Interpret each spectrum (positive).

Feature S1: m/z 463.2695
57.0704	98 = C4H9+
111.0806	19 = C7H11O+
121.1014	6 = C9H13+
127.0755	11 = C7H11O2+
139.0755	16 = C8H11O2+
149.0964	9 = C10H13O+
153.0914	5 = C9H13O2+
167.1069	7 = C10H15O2+
171.1170	5 = C13H15+
177.0914	7 = C11H13O2+
189.1275	13 = C13H17O+
199.1122	6 = C14H15O+
203.1433	6 = C14H19O+
217.1227	18 = C14H17O2+
230.0940	4
231.1379	4 = C15H19O2+
245.1174	100 = C15H17O3+
246.1207	9
255.1742	9 = C18H23O+
263.1632	4 = C16H23O3+
273.1848	23 = C18H25O2+
289.1799	7 = C18H25O3+
301.1795	41 = C19H25O3+
302.1827	4
313.1793	6 = C20H25O3+
319.1909	5 = C19H27O4+
403.2484	8 = C24H35O5+
447.3472	5
-> Tentative composition C26H39O7+. Confidence 0.59. It comes off at 288 s.

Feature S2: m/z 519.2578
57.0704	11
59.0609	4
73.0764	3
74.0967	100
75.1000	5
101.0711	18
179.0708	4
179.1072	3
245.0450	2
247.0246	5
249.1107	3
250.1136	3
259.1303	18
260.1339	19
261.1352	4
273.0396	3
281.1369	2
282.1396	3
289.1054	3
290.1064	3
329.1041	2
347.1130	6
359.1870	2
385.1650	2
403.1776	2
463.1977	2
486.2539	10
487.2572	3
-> Small ions: 101.0711 C4H9N2O+, 74.0967 C4H12N+, 57.0704 C4H9+. Formula: undetermined. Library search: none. It comes off at 292 s.

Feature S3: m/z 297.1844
55.0548	1
57.0704	100 = C4H9+
58.0738	2
67.0546	1
81.0702	2
95.0856	3
109.1015	2
121.0649	2
135.0806	2
173.0960	3
174.1041	3
182.0730	1
183.0805	2
184.0884	2
197.0963	23 = C14H13O+
199.0757	3
199.1117	2
211.1114	2
213.1272	2
223.1114	2
226.0990	2
227.1070	2
227.1425	2
239.1434	4 = C17H19O+
241.1225	21 = C16H17O2+
242.1256	2
269.1902	3
297.1851	8 = C20H25O2+ precursor
-> Tentative composition C20H25O2+. Confidence 0.72. It comes off at 292 s.

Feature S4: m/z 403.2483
57.0704	54 = C4H9+
177.1279	4
178.1308	4
197.0811	5 = C10H13O4+
217.1228	5 = C14H17O2+
233.1902	58 = C16H25O+
234.1936	100
235.1967	19
245.1172	21 = C15H17O3+
273.1125	6 = C16H17O4+
285.1846	5 = C19H25O2+
287.1639	50 = C18H23O3+
288.1670	4
300.2033	12
301.1791	11 = C19H25O3+
302.1829	15
303.1860	4
313.1795	8 = C20H25O3+
315.1587	20 = C19H23O4+
327.1946	5 = C21H27O3+
328.1988	19
329.2052	6
343.2271	6 = C22H31O3+
358.2460	13
359.2490	5
371.2221	65 = C23H31O4+
372.2255	8
403.2457	4 = C24H35O5+ precursor
-> Tentative composition C24H35O5+. Confidence 0.54. It comes off at 292 s.

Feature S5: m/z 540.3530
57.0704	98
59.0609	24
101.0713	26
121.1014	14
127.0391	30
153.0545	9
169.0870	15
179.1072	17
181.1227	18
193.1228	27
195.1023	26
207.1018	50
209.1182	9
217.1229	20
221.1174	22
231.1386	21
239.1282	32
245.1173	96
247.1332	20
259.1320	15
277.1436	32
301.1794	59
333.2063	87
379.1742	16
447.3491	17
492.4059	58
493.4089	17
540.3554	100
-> Small ions: 121.1014 C9H13+, 101.0713 C4H9N2O+, 59.0609 C2H7N2+, 57.0704 C4H9+. Formula: undetermined. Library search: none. It comes off at 293 s.

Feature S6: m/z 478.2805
57.0704	100 = C4H9+
58.0738	3
59.0609	20
69.0703	13 = C5H9+
101.0711	4
113.0962	5 = C7H13O+
163.1119	3
197.0808	3
219.1750	4
233.1175	6 = C14H17O3+
245.1172	3
247.1332	8 = C15H19O3+
263.1643	12 = C16H23O3+
264.1672	5
273.1855	3
291.1583	7 = C17H23O4+
299.1637	5 = C19H23O3+
301.1435	4
303.1949	12 = C19H27O3+
304.1986	4
317.1751	23 = C19H25O4+
319.1545	8 = C18H23O5+
357.2062	4
359.2591	5 = C23H35O3+
373.2391	4
375.2167	15 = C22H31O5+
401.2313	4 = C24H33O5+
447.3462	3
-> Ion C26H40NO7+, likely [M+NH4]+ of C26H36O7; structure open. Confidence 0.83. It comes off at 295 s.

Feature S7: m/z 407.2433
57.0704	100 = C4H9+
58.0737	3
89.0598	6
97.0648	2
121.1014	5 = C9H13+
133.0858	3
137.0600	9 = C8H9O2+
149.0964	8 = C10H13O+
151.1121	4 = C10H15O+
161.0961	3
175.1116	3
177.0912	9 = C11H13O2+
179.1068	25 = C11H15O2+
191.1063	3
193.1226	9 = C12H17O2+
205.1221	4 = C13H17O2+
207.1020	5 = C12H15O3+
221.1176	48 = C13H17O3+
222.1204	3
249.1848	6 = C16H25O2+
261.1841	8 = C17H25O2+
277.1797	26 = C17H25O3+
293.1743	3
303.1947	2
305.1735	3
329.2105	3
361.2370	3
363.2527	3
-> Ion C23H35O6+, likely [M+H]+ of C23H34O6; structure open. Confidence 0.84. It comes off at 295 s.

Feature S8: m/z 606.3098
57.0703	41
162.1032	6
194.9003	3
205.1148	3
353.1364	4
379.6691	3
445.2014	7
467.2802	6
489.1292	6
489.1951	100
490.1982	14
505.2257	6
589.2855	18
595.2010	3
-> Mass differences fit NH3 to 589.2855. Small ions: 57.0703 C4H9+. Formula: undetermined. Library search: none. It comes off at 297 s.

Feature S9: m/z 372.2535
57.0704	16 = C4H9+
69.0702	1
81.0699	1
95.0857	1
97.1014	1
109.1012	1
121.1013	1
123.1168	1
135.1046	1
136.1122	3 = C9H14N+
139.1119	1
155.1069	1
164.1070	1
167.0940	2
167.1071	2
182.1177	3 = C10H16NO2+
200.1281	3 = C10H18NO3+
260.1283	3 = C15H18NO3+
271.1696	1
287.1635	4 = C18H23O3+
288.1662	2
288.1940	1
289.1797	6 = C18H25O3+
315.1837	36 = C19H25NO3+•
316.1908	57 = C19H26NO3+
317.1996	4
343.2264	1
372.2538	100 = C23H34NO3+ precursor
-> Ion C23H34NO3+, likely [M+H]+ of C23H33NO3; structure open. Confidence 0.81. It comes off at 299 s.
Possible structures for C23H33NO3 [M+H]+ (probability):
- Cc1c(O)c(=O)ccn1CCCc1cc(C(C)(C)C)c(O)c(C(C)(C)C)c1, p=0.38
- not listed, p=0.62

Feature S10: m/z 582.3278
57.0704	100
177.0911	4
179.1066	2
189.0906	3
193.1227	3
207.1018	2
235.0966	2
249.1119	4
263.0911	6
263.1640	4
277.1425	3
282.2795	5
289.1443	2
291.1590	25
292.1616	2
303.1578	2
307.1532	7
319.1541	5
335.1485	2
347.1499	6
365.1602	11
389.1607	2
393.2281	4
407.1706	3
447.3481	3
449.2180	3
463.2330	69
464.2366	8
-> Small ions: 57.0704 C4H9+. Candidate ion formulas, none certain: C30H48NO10+ (score 0.31, explains 95%). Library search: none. It comes off at 301 s.

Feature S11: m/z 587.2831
57.0704	100 = C4H9+
59.0610	11
81.9165	5
99.1299	6
101.0711	11
261.1825	7 = C15H26NaO2+
380.6675	7
489.9187	7
531.2207	13 = C26H36NaO10+
587.2823	42 = C30H44NaO10+ precursor
-> Tentative composition C30H44NaO10+. Confidence 0.65. It comes off at 302 s.

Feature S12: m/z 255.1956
57.0704	100 = C4H9+
58.0738	2
69.0703	2
81.0700	1
83.0857	2
109.1012	1
127.0754	28 = C7H11O2+
128.0787	1
153.1274	1
171.1381	17 = C10H19O2+
195.1380	3
255.1932	2 = C15H27O3+ precursor
-> Ion C15H27O3+, likely [M+H]+ of C15H26O3; structure open. Confidence 0.87. It comes off at 304 s.

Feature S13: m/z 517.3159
57.0704	86 = C4H9+
58.0738	2
159.0806	2
189.0547	9 = C11H9O3+
199.1119	6 = C14H15O+
201.1276	3
203.1073	2
207.0656	2
217.1227	18 = C14H17O2+
227.1071	4 = C15H15O2+
231.1378	3
245.1173	30 = C15H17O3+
246.1207	2
263.1277	21 = C15H19O4+
264.1312	2
273.1848	9 = C18H25O2+
275.1643	5 = C17H23O3+
283.1687	2
291.1226	7 = C16H19O5+
301.1794	100 = C19H25O3+
302.1828	10
319.1899	2
329.1748	3
343.2277	4
347.1860	10 = C20H27O5+
385.2375	5 = C24H33O4+
415.2499	2
447.3465	3
-> Tentative composition C30H45O7+. This ion alone may not settle the call. Confidence 0.90. It comes off at 306 s.

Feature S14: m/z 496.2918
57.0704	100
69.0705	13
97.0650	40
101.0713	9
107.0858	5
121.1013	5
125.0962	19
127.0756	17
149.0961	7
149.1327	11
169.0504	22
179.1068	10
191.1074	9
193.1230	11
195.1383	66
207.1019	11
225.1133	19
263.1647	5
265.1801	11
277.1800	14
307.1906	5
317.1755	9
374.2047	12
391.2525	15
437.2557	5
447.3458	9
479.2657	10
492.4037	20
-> Mass differences fit NH3 to 479.2657. Candidate ion formulas, none certain: C26H42NO8+ (score 0.60, explains 83%); C27H38N5O4+ (score 0.22, explains 87%). Under C26H42NO8+: main product ions: 479.2657 C26H39O8+, 437.2557 C24H37O7+, 317.1755 C19H25O4+, 307.1906 C18H27O4+, 277.1800 C17H25O3+, 265.1801 C16H25O3+, 263.1647 C16H23O3+, 225.1133 C12H17O4+, 207.1019 C12H15O3+, 195.1383 C12H19O2+, 193.1230 C12H17O2+, 191.1074 C12H15O2+, 179.1068 C11H15O2+, 169.0504 C8H9O4+, 149.1327 C11H17+, 149.0961 C10H13O+, 127.0756 C7H11O2+, 125.0962 C8H13O+, 121.1013 C9H13+, 107.0858 C8H11+, 97.0650 C6H9O+, 69.0705 C5H9+, 57.0704 C4H9+. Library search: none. It comes off at 308 s.

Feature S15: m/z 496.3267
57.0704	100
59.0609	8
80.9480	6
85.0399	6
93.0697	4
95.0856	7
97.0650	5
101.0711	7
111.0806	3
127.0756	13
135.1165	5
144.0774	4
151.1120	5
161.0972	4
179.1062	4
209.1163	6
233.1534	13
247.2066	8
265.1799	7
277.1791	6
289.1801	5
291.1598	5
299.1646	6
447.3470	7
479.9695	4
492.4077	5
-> Small ions: 101.0711 C4H9N2O+, 95.0856 C7H11+, 85.0399 C3H5N2O+, 59.0609 C2H7N2+, 57.0704 C4H9+. Formula: undetermined. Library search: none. It comes off at 310 s.

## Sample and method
Source given for the study: environmental samples
Mass spectrometer: Q Exactive
Preparation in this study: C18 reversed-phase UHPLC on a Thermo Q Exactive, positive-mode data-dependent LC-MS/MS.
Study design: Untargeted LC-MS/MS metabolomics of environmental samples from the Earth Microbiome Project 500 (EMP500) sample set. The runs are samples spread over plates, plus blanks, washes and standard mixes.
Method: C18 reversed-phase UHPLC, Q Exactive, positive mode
Data set: EMP 500 Metabolomics
Repository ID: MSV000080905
